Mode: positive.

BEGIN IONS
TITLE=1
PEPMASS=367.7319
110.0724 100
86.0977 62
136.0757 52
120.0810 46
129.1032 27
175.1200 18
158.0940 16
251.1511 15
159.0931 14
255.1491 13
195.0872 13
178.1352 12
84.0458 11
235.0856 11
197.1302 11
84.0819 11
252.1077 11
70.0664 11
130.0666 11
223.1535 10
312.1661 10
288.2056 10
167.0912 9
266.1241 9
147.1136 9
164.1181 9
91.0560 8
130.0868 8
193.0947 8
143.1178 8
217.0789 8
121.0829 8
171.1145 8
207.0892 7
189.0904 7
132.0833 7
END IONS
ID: By mass alone: 164.1181 C9H14N3+, 147.1136 C6H15N2O2+, 143.1178 C7H15N2O+, 130.0868 C6H12NO2+. Eluted at 215 s.

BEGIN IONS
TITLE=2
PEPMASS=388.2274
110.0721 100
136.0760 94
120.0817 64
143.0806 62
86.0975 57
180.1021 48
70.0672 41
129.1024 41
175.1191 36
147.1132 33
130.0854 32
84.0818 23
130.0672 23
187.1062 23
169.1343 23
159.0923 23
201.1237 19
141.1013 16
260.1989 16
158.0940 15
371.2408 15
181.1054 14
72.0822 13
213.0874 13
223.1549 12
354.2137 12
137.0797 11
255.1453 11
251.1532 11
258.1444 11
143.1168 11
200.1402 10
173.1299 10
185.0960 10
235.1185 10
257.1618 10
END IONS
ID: By mass alone: 169.1343 C9H17N2O+, 159.0923 C10H11N2+, 147.1132 C6H15N2O2+. Eluted at 215 s.

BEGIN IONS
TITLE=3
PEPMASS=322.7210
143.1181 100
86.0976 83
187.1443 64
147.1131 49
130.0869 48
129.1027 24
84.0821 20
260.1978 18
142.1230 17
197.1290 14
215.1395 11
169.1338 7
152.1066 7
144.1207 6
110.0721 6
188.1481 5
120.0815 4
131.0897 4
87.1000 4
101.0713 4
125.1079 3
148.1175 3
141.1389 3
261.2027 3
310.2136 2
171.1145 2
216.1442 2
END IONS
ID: No annotation. Eluted at 216 s.

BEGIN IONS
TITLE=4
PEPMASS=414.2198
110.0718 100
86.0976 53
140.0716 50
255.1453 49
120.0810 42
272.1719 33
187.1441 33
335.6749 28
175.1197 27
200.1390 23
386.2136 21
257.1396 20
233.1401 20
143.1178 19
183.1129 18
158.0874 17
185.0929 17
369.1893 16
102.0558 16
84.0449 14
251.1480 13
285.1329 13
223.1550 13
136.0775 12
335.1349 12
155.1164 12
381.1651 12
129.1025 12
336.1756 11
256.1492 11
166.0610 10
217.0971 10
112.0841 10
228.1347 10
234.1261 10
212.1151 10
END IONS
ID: By mass alone: 143.1178 C7H15N2O+, 84.0449 C4H6NO+. Eluted at 216 s.

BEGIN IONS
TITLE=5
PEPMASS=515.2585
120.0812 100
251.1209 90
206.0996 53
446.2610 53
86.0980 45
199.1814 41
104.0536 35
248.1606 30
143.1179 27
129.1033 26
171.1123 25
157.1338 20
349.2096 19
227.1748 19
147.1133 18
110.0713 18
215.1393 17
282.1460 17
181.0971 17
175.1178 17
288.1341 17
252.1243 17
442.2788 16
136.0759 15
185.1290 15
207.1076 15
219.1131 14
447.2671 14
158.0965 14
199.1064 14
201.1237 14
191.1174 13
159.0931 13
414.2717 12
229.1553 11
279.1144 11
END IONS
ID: By mass alone: 158.0965 C11H12N+, 157.1338 C8H17N2O+, 147.1133 C6H15N2O2+, 143.1179 C7H15N2O+, 110.0713 C5H8N3+. Eluted at 217 s.

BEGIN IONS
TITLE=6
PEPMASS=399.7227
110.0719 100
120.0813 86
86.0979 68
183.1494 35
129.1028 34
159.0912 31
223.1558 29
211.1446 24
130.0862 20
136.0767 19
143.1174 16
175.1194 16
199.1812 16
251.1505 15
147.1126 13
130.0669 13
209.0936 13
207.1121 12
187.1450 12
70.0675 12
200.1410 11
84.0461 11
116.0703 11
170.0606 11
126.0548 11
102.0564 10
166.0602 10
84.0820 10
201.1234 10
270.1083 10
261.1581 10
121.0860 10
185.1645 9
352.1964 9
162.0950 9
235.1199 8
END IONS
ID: By mass alone: 147.1126 C6H15N2O2+, 130.0862 C6H12NO2+, 126.0548 C6H8NO2+, 116.0703 C5H10NO2+. Eluted at 217 s.

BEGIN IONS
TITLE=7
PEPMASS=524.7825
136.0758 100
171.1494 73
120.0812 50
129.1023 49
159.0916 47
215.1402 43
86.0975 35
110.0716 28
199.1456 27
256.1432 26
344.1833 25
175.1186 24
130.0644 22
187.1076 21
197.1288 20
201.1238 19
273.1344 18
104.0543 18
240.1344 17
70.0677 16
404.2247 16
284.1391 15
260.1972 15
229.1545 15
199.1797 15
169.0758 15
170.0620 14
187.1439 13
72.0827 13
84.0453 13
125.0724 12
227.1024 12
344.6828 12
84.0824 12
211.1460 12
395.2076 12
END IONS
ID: By mass alone: 171.1494 C9H19N2O+, 159.0916 C10H11N2+, 110.0716 C5H8N3+. Eluted at 217 s.

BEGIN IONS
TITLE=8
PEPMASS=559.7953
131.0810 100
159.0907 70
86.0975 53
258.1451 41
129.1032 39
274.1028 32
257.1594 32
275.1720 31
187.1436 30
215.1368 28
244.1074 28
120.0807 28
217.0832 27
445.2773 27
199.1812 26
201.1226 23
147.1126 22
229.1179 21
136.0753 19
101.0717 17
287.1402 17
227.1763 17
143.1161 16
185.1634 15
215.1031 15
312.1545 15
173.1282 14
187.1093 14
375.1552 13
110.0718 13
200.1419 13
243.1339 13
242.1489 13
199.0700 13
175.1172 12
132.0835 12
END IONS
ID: By mass alone: 147.1126 C6H15N2O2+, 110.0718 C5H8N3+, 101.0717 C4H9N2O+. Eluted at 219 s.

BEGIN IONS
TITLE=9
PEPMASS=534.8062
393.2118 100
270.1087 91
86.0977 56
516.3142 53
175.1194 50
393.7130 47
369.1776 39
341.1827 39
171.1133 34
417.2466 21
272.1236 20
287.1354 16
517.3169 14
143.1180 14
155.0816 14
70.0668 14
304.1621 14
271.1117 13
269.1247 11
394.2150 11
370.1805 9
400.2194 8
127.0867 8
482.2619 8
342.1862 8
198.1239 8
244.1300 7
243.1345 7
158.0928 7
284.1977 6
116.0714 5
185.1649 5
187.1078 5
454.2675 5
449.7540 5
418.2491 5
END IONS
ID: By mass alone: 171.1133 C8H15N2O2+, 158.0928 C6H12N3O2+, 155.0816 C7H11N2O2+, 143.1180 C7H15N2O+, 127.0867 C6H11N2O+, 116.0714 C5H10NO2+. Eluted at 219 s.

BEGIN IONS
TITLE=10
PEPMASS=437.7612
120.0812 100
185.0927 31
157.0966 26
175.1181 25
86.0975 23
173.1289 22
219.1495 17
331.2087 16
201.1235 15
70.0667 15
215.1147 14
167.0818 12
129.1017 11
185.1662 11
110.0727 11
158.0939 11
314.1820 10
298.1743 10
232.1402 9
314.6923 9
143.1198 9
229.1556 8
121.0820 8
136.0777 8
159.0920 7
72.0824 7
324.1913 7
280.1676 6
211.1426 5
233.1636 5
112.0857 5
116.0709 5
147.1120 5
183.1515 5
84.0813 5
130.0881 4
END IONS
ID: By mass alone: 173.1289 C8H17N2O2+, 167.0818 C8H11N2O2+, 159.0920 C10H11N2+, 116.0709 C5H10NO2+. Eluted at 220 s.

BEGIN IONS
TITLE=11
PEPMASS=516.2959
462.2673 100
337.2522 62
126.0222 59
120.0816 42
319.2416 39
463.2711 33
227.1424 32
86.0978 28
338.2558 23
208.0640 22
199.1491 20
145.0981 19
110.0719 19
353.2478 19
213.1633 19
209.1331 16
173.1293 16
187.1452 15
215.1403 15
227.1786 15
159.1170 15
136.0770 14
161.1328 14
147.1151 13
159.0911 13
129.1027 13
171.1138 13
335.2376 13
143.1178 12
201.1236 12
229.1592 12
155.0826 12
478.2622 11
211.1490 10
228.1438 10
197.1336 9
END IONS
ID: By mass alone: 161.1328 C12H17+, 159.1170 C12H15+, 143.1178 C7H15N2O+. Eluted at 220 s.

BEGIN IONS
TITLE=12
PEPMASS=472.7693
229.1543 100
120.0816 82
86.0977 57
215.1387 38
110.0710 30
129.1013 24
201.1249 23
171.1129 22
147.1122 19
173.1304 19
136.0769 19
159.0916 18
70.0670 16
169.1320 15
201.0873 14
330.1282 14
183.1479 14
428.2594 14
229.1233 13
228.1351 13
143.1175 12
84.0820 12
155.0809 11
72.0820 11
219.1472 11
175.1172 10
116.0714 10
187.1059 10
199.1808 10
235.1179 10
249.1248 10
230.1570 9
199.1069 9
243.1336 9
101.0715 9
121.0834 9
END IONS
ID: By mass alone: 171.1129 C8H15N2O2+, 159.0916 C10H11N2+, 110.0710 C5H8N3+, 101.0715 C4H9N2O+. Eluted at 220 s.

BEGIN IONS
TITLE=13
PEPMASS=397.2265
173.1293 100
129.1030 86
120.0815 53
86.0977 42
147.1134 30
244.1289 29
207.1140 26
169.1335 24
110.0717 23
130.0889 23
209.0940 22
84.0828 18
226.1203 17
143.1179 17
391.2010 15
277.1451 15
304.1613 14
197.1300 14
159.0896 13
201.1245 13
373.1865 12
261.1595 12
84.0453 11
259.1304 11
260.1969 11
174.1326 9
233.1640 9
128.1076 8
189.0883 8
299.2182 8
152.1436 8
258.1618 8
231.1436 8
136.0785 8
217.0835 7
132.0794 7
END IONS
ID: By mass alone: 169.1335 C9H17N2O+, 152.1436 C10H18N+, 147.1134 C6H15N2O2+, 143.1179 C7H15N2O+, 128.1076 C7H14NO+, 110.0717 C5H8N3+. Eluted at 221 s.

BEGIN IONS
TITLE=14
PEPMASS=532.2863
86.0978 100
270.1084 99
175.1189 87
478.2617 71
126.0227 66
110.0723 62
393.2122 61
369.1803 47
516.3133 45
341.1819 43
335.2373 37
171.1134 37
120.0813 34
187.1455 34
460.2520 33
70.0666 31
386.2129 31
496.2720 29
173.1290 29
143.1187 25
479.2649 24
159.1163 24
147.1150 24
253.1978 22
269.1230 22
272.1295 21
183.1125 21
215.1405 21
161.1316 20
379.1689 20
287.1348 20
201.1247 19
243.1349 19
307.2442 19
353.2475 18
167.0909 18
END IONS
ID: By mass alone: 173.1290 C8H17N2O2+, 171.1134 C8H15N2O2+. Eluted at 223 s.

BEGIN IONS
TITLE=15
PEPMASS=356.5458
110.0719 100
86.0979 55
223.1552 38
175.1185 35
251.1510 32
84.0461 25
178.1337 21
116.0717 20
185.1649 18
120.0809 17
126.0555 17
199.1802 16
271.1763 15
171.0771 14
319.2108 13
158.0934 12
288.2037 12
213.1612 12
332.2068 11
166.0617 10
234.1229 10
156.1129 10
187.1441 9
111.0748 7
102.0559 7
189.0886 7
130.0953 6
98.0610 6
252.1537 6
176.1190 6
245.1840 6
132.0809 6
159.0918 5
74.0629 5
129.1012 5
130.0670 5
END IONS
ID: By mass alone: 156.1129 C7H14N3O+, 132.0809 C9H10N+, 126.0555 C6H8NO2+. Eluted at 223 s.

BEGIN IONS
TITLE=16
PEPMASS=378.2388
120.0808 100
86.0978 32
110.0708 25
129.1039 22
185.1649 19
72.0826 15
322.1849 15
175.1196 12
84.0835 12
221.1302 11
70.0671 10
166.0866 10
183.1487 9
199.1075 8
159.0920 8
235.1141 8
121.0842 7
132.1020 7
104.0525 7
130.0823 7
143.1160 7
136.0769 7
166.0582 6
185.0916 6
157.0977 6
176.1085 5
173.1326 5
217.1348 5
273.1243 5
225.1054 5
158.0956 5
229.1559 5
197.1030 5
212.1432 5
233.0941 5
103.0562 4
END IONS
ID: Ion C20H32N3O4+, likely [M+H]+ of C20H31N3O4; structure open. (p = 0.82). Eluted at 223 s.
Annotated peaks: 110.0708 C5H8N3+; 132.1020 C6H14NO2+; 157.0977 C7H13N2O2+; 158.0956 C11H12N+; 159.0920 C10H11N2+; 166.0866 C9H12NO2+; 173.1326 C13H17+; 183.1487 C10H19N2O+; 185.0916 C8H13N2O3+; 185.1649 C10H21N2O+; 199.1075 C9H15N2O3+; 212.1432 C15H18N+; 217.1348 C13H17N2O+; 229.1559 C11H21N2O3+
Chance of each structure for C20H31N3O4 [M+H]+: Val-Leu-Phe, CC(C)CC(NC(=O)C(N)C(C)C)C(=O)NC(Cc1ccccc1)C(=O)O: 0.15; Leu-Val-Phe, CC(C)CC(N)C(=O)NC(C(=O)NC(Cc1ccccc1)C(=O)O)C(C)C: 0.13; Phe-Val-Ile, CCC(C)C(NC(=O)C(NC(=O)C(N)Cc1ccccc1)C(C)C)C(=O)O: 0.06; Ile-Val-Phe, CCC(C)C(N)C(=O)NC(C(=O)NC(Cc1ccccc1)C(=O)O)C(C)C: 0.05; something else: 0.61

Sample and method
Organism or sample type: Mus musculus
MS platform: impact
Run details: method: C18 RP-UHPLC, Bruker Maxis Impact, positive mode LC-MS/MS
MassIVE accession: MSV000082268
